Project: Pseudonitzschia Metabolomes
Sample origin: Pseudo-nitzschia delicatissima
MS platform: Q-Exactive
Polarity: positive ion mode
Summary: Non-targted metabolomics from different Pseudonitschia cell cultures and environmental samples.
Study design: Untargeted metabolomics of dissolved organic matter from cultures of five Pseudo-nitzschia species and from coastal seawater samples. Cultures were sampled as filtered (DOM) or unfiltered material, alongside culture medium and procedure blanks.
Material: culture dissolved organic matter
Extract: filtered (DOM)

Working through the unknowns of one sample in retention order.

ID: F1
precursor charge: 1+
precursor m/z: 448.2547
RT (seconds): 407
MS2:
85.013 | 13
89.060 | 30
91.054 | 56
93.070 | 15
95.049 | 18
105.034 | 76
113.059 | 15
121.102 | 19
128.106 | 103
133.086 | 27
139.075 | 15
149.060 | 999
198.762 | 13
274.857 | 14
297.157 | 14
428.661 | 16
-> C21H38NO9+; most likely C21H34O9 as [M+NH4]+. No structure assigned. This scan alone may not settle the call. Confidence 0.71.
Ranked candidates for C21H34O9 [M+NH4]+: O=C(O)COCCOCCOCCOCCOCCOCCOCc1ccccc1, p=0.18; O=C(COCCOCCOCCOCCOCCOCCO)OCc1ccccc1 (in silico), p=0.06; not listed, p=0.76
Peak formulas, by exact mass: m/z 149.060 C9H9O2+; m/z 105.034 C7H5O+; m/z 91.054 C7H7+

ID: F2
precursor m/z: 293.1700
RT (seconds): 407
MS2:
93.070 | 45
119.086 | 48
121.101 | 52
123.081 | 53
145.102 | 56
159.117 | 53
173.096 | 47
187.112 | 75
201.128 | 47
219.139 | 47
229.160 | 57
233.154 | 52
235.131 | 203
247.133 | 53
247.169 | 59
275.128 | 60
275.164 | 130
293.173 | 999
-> Small ions: 159.117 C12H15+, 145.102 C11H13+, 123.081 C8H11O+, 121.101 C9H13+, 119.086 C9H11+, 93.070 C7H9+.

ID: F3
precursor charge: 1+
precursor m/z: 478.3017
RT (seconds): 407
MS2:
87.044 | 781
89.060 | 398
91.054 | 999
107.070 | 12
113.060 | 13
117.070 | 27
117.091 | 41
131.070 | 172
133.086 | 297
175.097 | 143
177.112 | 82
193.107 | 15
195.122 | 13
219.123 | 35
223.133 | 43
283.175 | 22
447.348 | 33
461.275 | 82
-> [M+NH4]+ of C23H40O9; best candidate, uncertain: OCCOCCOCCOCCOCCOCCOCCOCCOCc1ccccc1. Confidence 0.63.
Ranked candidates for C23H40O9 [M+NH4]+: OCCOCCOCCOCCOCCOCCOCCOCCOCc1ccccc1, p=0.63; OCCOCCOCCOCCOCCOCCOCCOCC(O)Cc1ccccc1, p=0.03; not listed, p=0.34
Peak formulas, by exact mass: m/z 461.275 C23H41O9+; m/z 223.133 C13H19O3+; m/z 177.112 C8H17O4+; m/z 175.097 C8H15O4+; m/z 133.086 C6H13O3+; m/z 131.070 C6H11O3+; m/z 117.091 C6H13O2+; m/z 91.054 C7H7+; m/z 89.060 C4H9O2+; m/z 87.044 C4H7O2+

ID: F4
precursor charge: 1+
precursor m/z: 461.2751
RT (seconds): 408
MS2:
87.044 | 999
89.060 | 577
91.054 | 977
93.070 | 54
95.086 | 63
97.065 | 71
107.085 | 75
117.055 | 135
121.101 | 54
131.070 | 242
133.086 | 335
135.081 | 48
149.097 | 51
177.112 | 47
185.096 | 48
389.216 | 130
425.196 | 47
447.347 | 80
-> C23H41O9+; most likely C23H40O9 as [M+H]+. No structure assigned. Confidence 0.82.
Ranked candidates for C23H40O9 [M+H]+: OCCOCCOCCOCCOCCOCCOCCOCCOCc1ccccc1, p=0.45; OCCOCCOCCOCCOCCOCCOCCOCC(O)Cc1ccccc1, p=0.04; not listed, p=0.51
Peak formulas, by exact mass: m/z 389.216 C19H33O8+; m/z 185.096 C13H13O+; m/z 177.112 C8H17O4+; m/z 149.097 C10H13O+; m/z 135.081 C9H11O+; m/z 133.086 C6H13O3+; m/z 131.070 C6H11O3+; m/z 121.101 C9H13+; m/z 117.055 C5H9O3+; m/z 107.085 C8H11+; m/z 97.065 C6H9O+; m/z 95.086 C7H11+; m/z 93.070 C7H9+; m/z 91.054 C7H7+; m/z 89.060 C4H9O2+; m/z 87.044 C4H7O2+

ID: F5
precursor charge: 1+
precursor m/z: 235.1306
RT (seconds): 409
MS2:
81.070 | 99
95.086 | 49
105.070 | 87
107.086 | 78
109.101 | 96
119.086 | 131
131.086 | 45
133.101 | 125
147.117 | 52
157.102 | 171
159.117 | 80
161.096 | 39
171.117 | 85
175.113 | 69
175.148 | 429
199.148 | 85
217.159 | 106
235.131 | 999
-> Ion formula probably C12H20NaO3+. Confidence 0.78.
Peak formulas, by exact mass: m/z 235.131 C12H20NaO3+ precursor; m/z 175.113 C12H15O+; m/z 161.096 C11H13O+; m/z 159.117 C12H15+; m/z 157.102 C12H13+; m/z 147.117 C11H15+; m/z 133.101 C10H13+; m/z 131.086 C10H11+; m/z 119.086 C9H11+; m/z 109.101 C8H13+; m/z 107.086 C8H11+; m/z 105.070 C8H9+; m/z 95.086 C7H11+; m/z 81.070 C6H9+

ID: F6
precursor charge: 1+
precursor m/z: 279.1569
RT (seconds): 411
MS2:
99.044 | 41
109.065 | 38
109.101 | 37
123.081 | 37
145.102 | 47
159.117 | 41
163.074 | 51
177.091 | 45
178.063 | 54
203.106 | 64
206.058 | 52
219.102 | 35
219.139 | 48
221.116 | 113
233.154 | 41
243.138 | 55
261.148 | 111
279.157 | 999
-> Ion formula probably C14H24NaO4+. This scan alone may not settle the call. Confidence 0.85.
Peak formulas, by exact mass: m/z 279.157 C14H24NaO4+ precursor; m/z 221.116 C11H18NaO3+; m/z 219.139 C14H19O2+; m/z 177.091 C11H13O2+; m/z 163.074 C8H12NaO2+; m/z 159.117 C12H15+; m/z 145.102 C11H13+; m/z 123.081 C8H11O+; m/z 109.101 C8H13+; m/z 109.065 C7H9O+; m/z 99.044 C5H7O2+

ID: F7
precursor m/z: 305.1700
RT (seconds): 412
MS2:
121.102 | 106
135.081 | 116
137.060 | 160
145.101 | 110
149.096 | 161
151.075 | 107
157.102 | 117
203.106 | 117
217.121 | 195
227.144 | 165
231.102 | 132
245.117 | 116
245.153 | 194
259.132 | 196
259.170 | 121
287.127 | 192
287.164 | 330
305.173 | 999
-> Likely calcium adduct ion: CaC13H31NO2S+. Confidence 0.53.

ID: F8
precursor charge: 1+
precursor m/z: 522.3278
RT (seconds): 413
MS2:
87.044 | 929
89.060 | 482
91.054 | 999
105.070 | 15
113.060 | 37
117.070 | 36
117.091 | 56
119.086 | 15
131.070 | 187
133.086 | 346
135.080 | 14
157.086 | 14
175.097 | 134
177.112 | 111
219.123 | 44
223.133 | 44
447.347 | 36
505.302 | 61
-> [M+NH4]+ of C25H44O10, probably OCCOCCOCCOCCOCCOCCOCCOCCOCCOCc1ccccc1. Confidence 0.74.
Ranked candidates for C25H44O10 [M+NH4]+: OCCOCCOCCOCCOCCOCCOCCOCCOCCOCc1ccccc1, p=0.74; not listed, p=0.26
Peak formulas, by exact mass: m/z 505.302 C25H45O10+; m/z 223.133 C13H19O3+; m/z 219.123 C10H19O5+; m/z 177.112 C8H17O4+; m/z 175.097 C8H15O4+; m/z 133.086 C6H13O3+; m/z 131.070 C6H11O3+; m/z 117.091 C6H13O2+; m/z 91.054 C7H7+ benzyl/tropylium; m/z 89.060 C4H9O2+; m/z 87.044 C4H7O2+
